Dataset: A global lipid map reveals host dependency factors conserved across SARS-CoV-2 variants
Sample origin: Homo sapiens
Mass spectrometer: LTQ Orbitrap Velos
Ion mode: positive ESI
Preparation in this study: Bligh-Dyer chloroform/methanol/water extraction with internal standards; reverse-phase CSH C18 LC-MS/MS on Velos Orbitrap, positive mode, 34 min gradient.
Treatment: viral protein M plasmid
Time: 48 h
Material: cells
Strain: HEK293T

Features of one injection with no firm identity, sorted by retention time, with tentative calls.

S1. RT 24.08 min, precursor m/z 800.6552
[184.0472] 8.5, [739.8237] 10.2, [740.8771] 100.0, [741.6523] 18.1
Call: Best ion formula, uncertain: C46H91NO7P+. A better scan would help confirm this. Some main peaks are unassigned, so the spectrum may be mixed.

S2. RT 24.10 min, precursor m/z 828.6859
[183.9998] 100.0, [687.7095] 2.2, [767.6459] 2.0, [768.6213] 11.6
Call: Best ion formula, uncertain: C48H95NO7P+. A better scan would help confirm this.

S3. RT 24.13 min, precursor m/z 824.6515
[146.9822] 65.8 = C2H5NaO4P+, [184.0739] 4.0, [619.6041] 49.5, [640.6022] 6.2, [641.5887] 28.2, [764.5896] 2.8, [765.5795] 100.0 = C43H83NaO7P+ (C3H9N lost), [824.6548] 11.2 = precursor
Call: Best ion formula, uncertain: C46H92NNaO7P+. Likely class: Glycerophospholipids.

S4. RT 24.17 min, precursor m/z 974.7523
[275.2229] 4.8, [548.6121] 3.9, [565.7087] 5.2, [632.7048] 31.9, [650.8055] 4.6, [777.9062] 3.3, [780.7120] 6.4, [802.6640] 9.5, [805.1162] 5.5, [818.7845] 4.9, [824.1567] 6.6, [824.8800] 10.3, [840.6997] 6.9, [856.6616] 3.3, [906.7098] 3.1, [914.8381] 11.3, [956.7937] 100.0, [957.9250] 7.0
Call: Best ion formula, uncertain: C54H104NO13+. A better scan would help confirm this. Some main peaks are unassigned, so the spectrum may be mixed.

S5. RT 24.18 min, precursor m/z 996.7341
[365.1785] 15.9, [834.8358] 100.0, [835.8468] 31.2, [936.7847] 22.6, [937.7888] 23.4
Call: Best ion formula, uncertain: C54H103NNaO13+. A better scan would help confirm this.

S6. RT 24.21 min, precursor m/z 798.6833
[593.6416] 2.6, [615.6725] 2.2, [618.6314] 10.0, [739.0412] 9.4, [739.6824] 100.0 = C46H91O6+ (CHNO2 lost), [755.5545] 4.3, [780.7042] 52.7, [781.3781] 2.0
Call: Best ion formula, uncertain: C47H92NO8+.

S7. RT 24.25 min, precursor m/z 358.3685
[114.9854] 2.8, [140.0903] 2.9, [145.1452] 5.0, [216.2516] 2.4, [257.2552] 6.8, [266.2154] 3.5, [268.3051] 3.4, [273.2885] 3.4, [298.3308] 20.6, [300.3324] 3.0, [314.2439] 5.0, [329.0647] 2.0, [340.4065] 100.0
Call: Best ion formula, uncertain: C22H48NO2+.

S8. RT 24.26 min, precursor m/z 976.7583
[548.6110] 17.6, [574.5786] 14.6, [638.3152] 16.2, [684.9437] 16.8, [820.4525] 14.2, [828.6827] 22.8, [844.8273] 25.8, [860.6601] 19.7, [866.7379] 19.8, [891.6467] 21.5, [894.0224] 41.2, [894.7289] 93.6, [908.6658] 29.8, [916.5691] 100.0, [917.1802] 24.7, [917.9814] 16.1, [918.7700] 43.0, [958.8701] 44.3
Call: Best ion formula, uncertain: C54H104NO13+. The selected precursor is its M+2 isotope peak.
